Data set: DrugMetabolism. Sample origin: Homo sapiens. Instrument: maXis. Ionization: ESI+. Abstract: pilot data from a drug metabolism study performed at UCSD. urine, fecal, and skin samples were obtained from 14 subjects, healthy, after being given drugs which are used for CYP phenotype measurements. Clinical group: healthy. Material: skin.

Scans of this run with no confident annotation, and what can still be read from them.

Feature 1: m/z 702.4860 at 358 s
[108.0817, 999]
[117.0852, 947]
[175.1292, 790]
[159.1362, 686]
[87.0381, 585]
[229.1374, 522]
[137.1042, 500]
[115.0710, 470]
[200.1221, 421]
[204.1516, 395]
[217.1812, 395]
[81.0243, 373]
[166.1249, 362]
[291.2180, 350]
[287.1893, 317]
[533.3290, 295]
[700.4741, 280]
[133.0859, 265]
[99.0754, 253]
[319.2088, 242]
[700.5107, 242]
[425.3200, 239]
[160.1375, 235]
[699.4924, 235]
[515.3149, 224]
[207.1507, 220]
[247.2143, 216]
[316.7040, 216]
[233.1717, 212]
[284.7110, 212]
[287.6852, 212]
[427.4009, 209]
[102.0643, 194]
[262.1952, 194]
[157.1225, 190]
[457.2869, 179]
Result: Low-mass fragments fit 108.0817 C7H10N+, 102.0643 C3H8N3O+. Formula: undetermined. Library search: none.

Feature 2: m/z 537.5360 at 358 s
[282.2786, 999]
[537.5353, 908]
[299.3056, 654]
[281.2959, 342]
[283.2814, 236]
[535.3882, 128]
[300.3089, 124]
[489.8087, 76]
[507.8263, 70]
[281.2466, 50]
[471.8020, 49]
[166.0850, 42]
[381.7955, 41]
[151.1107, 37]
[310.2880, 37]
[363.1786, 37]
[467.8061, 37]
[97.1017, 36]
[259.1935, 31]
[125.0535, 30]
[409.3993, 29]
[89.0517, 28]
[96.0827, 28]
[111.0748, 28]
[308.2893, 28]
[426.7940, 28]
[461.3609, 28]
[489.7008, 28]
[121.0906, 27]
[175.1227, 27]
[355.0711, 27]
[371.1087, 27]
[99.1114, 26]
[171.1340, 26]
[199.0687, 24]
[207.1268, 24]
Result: [M+H]+ of C34H68N2O2; a weak lead is N-[2-(hexadecanoylamino)ethyl]hexadecanamide, CCCCCCCCCCCCCCCC(=O)NCCNC(=O)CCCCCCCCCCCCCCC or something close to it. Confidence 0.64.
Peaks: 281.2466 C18H33O2+; 281.2959 C18H37N2+; 282.2786 C18H36NO+; 299.3056 C18H39N2O+; 537.5353 C34H69N2O2+ (precursor)
Possible structures for C34H68N2O2 [M+H]+ (probability): N-[2-(hexadecanoylamino)ethyl]hexadecanamide, CCCCCCCCCCCCCCCC(=O)NCCNC(=O)CCCCCCCCCCCCCCC: 64%; none of these: 36%

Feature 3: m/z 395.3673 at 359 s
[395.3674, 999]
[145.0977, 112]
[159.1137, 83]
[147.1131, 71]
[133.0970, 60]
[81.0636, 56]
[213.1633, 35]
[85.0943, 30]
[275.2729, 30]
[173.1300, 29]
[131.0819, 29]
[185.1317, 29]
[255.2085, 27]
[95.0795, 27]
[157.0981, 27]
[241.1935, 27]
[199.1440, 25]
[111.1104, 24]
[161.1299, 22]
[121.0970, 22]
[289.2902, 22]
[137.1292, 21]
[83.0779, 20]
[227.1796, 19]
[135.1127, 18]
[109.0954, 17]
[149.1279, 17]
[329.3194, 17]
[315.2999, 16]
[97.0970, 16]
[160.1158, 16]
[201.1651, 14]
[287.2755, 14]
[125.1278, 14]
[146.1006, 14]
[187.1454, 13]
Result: Best ion formula, uncertain: C29H47+.

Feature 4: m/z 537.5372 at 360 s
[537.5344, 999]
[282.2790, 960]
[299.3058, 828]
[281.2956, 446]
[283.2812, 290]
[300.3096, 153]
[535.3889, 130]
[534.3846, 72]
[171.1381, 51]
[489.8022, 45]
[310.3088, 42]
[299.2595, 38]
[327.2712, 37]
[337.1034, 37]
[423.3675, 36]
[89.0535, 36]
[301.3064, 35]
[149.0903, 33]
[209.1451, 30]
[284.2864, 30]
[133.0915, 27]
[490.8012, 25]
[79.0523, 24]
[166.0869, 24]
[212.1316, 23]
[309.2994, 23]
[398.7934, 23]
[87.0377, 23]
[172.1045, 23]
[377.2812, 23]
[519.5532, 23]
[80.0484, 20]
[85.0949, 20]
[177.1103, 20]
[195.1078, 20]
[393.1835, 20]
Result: [M+H]+ of C34H68N2O2; a weak lead is N-[2-(hexadecanoylamino)ethyl]hexadecanamide, CCCCCCCCCCCCCCCC(=O)NCCNC(=O)CCCCCCCCCCCCCCC or something close to it. Likely class: Fatty Acyls. A better scan would help confirm this. Confidence 0.63.
Peaks: 171.1381 C10H19O2+; 281.2956 C18H37N2+; 282.2790 C18H36NO+; 299.3058 C18H39N2O+; 310.3088 C20H40NO+; 537.5344 C34H69N2O2+ (precursor)
Possible structures for C34H68N2O2 [M+H]+ (probability): N-[2-(hexadecanoylamino)ethyl]hexadecanamide, CCCCCCCCCCCCCCCC(=O)NCCNC(=O)CCCCCCCCCCCCCCC: 63%; none of these: 37%

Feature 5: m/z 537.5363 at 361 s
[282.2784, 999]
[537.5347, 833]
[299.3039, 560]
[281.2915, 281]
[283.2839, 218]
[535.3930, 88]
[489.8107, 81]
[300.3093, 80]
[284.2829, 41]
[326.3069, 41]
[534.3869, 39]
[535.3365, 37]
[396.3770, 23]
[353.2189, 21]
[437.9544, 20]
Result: [M+H]+ of C34H68N2O2; a weak lead is N-[2-(hexadecanoylamino)ethyl]hexadecanamide, CCCCCCCCCCCCCCCC(=O)NCCNC(=O)CCCCCCCCCCCCCCC or something close to it. Confidence 0.65.
Peaks: 281.2915 C18H37N2+; 282.2784 C18H36NO+; 299.3039 C18H39N2O+; 326.3069 C20H40NO2+; 537.5347 C34H69N2O2+ (precursor)
Possible structures for C34H68N2O2 [M+H]+ (probability): N-[2-(hexadecanoylamino)ethyl]hexadecanamide, CCCCCCCCCCCCCCCC(=O)NCCNC(=O)CCCCCCCCCCCCCCC: 65%; none of these: 35%

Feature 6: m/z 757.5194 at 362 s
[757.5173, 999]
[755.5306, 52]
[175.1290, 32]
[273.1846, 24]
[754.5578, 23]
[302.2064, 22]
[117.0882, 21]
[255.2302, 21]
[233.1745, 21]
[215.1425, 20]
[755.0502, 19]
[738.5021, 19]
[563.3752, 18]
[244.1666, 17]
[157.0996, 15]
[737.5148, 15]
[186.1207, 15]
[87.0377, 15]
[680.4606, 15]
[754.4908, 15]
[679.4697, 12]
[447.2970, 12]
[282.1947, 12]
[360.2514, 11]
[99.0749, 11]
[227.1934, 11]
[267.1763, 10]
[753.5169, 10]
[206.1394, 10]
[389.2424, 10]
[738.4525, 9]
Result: Mass differences fit HF to 737.5148, C6H6 to 679.4697. Formula: undetermined. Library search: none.

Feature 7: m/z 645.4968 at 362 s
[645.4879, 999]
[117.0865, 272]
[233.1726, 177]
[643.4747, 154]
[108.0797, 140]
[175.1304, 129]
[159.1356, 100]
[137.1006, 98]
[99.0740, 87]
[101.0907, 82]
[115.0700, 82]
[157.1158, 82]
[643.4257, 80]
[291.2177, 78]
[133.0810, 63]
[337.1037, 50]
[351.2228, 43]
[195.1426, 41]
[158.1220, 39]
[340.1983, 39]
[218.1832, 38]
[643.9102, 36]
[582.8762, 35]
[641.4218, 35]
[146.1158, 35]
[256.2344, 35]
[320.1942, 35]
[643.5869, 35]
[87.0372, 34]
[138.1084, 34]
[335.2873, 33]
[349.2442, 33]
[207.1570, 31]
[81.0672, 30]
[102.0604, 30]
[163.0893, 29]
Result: Best ion formula, uncertain: C34H70NaO9+. This ion alone may not settle the call.

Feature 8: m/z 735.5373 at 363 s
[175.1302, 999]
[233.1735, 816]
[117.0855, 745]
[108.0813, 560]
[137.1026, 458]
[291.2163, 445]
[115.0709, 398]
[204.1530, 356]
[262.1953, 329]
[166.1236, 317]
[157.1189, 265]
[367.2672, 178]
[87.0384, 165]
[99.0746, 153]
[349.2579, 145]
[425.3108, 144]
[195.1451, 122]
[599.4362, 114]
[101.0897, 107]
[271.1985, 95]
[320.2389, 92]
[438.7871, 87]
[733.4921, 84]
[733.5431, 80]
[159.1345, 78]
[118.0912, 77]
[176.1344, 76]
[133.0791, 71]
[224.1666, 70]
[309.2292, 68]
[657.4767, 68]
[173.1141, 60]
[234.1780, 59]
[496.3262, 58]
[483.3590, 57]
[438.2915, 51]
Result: Low-mass fragments fit 166.1236 C10H16NO+, 108.0813 C7H10N+. Formula: undetermined. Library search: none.

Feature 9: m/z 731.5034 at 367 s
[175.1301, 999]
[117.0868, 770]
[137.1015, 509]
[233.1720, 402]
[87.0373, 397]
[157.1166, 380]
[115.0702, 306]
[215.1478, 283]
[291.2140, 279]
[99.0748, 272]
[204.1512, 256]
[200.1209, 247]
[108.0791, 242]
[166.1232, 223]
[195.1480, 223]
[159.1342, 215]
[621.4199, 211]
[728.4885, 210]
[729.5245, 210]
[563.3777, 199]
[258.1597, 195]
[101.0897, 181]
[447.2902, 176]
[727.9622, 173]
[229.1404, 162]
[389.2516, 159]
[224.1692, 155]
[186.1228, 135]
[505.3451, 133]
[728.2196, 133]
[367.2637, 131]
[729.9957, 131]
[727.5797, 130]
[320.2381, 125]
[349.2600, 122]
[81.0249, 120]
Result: Best ion formula, uncertain: C41H73NaO7P+. This ion alone may not settle the call. Much of the strong signal is not assigned to this ion.

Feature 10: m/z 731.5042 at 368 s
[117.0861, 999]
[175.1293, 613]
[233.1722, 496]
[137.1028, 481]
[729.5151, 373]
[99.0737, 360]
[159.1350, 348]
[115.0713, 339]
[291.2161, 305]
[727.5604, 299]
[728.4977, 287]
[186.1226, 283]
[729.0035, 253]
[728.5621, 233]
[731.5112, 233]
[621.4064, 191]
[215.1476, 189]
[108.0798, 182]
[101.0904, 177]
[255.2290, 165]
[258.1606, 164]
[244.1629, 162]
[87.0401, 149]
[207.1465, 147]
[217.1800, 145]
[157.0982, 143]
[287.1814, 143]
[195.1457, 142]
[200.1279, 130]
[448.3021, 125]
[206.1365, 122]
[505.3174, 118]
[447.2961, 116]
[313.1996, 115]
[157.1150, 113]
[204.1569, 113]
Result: Best ion formula, uncertain: C41H73NaO7P+. This ion alone may not settle the call. Much of the strong signal is not assigned to this ion.

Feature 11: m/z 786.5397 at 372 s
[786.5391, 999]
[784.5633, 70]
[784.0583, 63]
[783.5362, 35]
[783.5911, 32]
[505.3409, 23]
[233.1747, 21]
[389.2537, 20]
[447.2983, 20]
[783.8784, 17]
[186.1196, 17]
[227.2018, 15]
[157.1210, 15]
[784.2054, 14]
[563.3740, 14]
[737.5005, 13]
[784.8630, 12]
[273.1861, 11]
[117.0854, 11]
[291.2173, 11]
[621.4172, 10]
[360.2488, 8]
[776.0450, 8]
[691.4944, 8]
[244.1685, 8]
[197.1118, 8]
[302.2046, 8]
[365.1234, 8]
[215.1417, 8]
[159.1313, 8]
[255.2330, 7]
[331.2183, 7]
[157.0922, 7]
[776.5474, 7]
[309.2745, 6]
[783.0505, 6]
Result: Best ion formula, uncertain: C46H77NO7P+. This ion alone may not settle the call.

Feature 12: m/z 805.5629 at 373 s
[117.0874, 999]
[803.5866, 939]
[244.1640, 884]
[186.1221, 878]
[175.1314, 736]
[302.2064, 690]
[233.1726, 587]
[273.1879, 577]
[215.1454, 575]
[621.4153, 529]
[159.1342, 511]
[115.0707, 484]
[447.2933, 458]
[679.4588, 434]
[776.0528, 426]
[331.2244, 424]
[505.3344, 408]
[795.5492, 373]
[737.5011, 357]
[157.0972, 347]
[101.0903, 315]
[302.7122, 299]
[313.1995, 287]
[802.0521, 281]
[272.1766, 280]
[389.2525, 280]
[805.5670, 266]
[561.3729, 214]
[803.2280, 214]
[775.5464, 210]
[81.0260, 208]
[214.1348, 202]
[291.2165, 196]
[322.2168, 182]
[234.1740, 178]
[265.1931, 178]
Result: Best ion formula, uncertain: C46H79NO8P+. What was isolated is the M+1 isotope of that ion.

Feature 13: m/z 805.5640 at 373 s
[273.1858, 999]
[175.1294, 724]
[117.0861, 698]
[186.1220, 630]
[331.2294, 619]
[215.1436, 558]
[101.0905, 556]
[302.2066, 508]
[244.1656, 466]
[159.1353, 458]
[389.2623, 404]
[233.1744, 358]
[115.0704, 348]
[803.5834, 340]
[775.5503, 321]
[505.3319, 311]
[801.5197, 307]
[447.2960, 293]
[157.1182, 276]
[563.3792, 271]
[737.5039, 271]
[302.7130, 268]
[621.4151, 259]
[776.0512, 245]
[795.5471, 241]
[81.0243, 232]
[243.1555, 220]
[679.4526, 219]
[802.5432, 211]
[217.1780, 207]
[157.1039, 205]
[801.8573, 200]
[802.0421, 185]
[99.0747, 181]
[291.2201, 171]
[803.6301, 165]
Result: Best ion formula, uncertain: C46H79NO8P+. What was isolated is the M+1 isotope of that ion.

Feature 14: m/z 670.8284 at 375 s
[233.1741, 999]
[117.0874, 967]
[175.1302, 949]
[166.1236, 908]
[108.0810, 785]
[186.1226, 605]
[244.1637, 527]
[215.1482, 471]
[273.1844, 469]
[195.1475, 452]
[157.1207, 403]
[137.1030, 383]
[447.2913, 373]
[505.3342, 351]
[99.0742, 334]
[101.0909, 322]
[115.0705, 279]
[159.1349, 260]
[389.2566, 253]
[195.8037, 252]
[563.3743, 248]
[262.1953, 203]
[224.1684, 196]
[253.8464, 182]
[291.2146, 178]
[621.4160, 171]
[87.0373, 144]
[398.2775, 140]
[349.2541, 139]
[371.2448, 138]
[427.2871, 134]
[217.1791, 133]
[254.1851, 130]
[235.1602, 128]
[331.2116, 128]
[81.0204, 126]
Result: Low-mass fragments fit 166.1236 C10H16NO+, 108.0810 C7H10N+. Formula: undetermined. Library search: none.

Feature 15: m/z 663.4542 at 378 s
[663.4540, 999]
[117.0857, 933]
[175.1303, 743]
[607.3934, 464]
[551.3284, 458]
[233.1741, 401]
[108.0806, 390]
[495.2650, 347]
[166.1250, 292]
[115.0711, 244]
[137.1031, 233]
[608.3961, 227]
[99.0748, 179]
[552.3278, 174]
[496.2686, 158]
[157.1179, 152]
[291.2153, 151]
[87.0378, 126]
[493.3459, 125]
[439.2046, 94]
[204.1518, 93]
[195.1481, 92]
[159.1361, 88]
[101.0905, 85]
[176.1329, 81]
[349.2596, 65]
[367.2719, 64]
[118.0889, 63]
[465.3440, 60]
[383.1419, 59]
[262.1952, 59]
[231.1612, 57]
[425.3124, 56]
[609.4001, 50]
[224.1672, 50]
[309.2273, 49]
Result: The ion is C42H64O4P+. A better scan would help confirm this.

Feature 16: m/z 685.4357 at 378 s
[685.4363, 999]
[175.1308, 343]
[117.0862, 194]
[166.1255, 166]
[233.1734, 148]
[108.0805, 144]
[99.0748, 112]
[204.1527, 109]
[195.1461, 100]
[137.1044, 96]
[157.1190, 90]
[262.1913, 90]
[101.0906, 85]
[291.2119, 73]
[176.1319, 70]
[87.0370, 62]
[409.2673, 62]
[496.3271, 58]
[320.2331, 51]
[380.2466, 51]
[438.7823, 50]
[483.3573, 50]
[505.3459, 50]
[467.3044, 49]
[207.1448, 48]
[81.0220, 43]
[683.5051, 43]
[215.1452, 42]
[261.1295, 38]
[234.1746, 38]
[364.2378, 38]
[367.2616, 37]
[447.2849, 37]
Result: The ion is C42H63NaO4P+. This ion alone may not settle the call.
